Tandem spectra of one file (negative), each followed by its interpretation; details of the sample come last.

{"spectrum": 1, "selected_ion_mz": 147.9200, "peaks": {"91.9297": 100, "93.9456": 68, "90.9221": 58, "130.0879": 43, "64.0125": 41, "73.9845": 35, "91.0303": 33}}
Reads as inorganic or metal-containing ion. A better scan would help confirm this. Confidence 0.78. tR 605 s. Collision energy 21.5.

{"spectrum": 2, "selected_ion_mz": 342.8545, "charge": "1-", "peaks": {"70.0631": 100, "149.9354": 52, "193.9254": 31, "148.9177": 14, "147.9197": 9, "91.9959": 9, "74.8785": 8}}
Reads as inorganic or metal-containing ion. Confidence 0.80. tR 605 s. Collision energy 21.5.

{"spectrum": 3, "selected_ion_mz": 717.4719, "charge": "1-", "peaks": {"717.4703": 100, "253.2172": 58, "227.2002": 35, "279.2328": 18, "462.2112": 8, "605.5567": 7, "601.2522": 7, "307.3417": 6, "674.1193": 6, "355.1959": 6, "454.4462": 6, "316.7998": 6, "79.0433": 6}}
Ion formula C38H70O10P-; adduct and structure open. A better scan would help confirm this. tR 612 s. Collision energy 21.5.

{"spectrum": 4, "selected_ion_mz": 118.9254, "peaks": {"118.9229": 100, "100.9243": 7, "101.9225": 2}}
Reads as inorganic or metal-containing ion. A better scan would help confirm this. Confidence 0.78. tR 606 s. Collision energy 21.5.

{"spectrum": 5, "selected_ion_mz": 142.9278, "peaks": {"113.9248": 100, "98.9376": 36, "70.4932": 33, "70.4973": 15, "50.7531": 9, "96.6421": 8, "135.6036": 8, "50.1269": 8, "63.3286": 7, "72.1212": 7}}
Reads as inorganic or metal-containing ion. A better scan would help confirm this. Confidence 0.78. tR 613 s. Collision energy 21.5.

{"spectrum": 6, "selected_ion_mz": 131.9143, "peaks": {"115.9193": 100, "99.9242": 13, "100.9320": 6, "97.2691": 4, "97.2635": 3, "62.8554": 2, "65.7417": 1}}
Reads as inorganic or metal-containing ion. A better scan would help confirm this. Confidence 0.78. tR 609 s. Collision energy 21.5.

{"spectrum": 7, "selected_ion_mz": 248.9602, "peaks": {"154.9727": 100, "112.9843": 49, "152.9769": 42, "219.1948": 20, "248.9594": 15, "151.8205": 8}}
Reads as inorganic or metal-containing ion. Confidence 0.80. tR 612 s. Collision energy 21.5.

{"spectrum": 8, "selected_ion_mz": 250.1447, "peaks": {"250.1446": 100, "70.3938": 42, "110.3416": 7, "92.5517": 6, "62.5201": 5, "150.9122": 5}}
Reads as inorganic or metal-containing ion. A better scan would help confirm this. Confidence 0.78. tR 605 s. Collision energy 21.5.

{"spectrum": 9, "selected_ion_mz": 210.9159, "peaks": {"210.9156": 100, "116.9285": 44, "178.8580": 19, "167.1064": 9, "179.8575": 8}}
Reads as inorganic or metal-containing ion. Confidence 0.80. tR 605 s. Collision energy 21.5.

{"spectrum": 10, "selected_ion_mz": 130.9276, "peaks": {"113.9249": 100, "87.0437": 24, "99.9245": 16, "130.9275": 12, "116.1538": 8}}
Reads as inorganic or metal-containing ion. Confidence 0.80. tR 610 s. Collision energy 21.5.

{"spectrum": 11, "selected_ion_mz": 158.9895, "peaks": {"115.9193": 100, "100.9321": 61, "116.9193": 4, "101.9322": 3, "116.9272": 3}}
Reads as inorganic or metal-containing ion. Confidence 0.80. The spectrum may be mixed. tR 613 s. Collision energy 21.5.

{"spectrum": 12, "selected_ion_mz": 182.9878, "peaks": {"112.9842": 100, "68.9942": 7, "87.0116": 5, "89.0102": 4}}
Reads as inorganic or metal-containing ion. A better scan would help confirm this. Confidence 0.78. tR 605 s. Collision energy 21.5.

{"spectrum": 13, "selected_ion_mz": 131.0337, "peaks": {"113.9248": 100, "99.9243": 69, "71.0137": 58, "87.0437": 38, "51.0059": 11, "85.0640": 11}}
Losses from the precursor: CO2 to 87.0437, C2H4O2 to 71.0137. The spectrum may be mixed. tR 608 s. Collision energy 21.5.

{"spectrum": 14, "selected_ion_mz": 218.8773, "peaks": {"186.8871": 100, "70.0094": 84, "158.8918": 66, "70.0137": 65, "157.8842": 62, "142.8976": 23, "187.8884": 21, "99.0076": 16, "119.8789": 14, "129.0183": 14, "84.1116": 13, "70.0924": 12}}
Reads as inorganic or metal-containing ion. Confidence 0.80. tR 607 s. Collision energy 21.5.

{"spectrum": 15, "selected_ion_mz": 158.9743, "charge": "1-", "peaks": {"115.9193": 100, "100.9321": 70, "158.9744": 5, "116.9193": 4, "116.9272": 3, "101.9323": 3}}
Reads as inorganic or metal-containing ion. Confidence 0.80. tR 611 s. Collision energy 21.5.

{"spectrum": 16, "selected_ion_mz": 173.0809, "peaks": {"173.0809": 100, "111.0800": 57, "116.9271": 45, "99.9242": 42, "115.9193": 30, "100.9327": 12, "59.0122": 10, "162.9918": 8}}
Reads as inorganic or metal-containing ion. Confidence 0.80. tR 605 s. Collision energy 21.5.

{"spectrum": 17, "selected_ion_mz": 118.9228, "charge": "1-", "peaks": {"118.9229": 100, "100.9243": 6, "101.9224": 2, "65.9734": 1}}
Reads as inorganic or metal-containing ion. A better scan would help confirm this. Confidence 0.78. tR 606 s. Collision energy 21.5.

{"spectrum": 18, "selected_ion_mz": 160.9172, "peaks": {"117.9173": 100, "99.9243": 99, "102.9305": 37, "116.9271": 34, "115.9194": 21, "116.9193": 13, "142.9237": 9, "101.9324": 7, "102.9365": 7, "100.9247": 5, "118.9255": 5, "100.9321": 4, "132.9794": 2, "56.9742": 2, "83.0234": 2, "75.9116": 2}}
Reads as inorganic or metal-containing ion. Confidence 0.80. The spectrum may be mixed. tR 606 s. Collision energy 21.5.

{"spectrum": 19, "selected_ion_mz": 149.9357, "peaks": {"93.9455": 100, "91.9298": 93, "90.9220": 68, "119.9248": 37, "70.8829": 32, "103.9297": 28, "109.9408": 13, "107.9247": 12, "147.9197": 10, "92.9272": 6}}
Reads as inorganic or metal-containing ion. Confidence 0.80. tR 605 s. Collision energy 21.5.

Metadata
Organism: Solanum lycopersicum
Mass spectrometer: Thermo Q Exactive Plus Orbitrap
Study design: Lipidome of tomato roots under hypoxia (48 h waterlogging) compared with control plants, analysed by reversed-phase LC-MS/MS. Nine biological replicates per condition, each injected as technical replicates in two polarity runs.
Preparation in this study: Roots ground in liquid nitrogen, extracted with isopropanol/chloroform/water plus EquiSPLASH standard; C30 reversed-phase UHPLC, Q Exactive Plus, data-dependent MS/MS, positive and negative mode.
Sample metadata: method: C30 reversed phase, negative mode; strain: Moneymaker; treatment: hypoxia (48 h waterlogging); extract: isopropanol/chloroform/methanol lipid extraction; material: roots
Title: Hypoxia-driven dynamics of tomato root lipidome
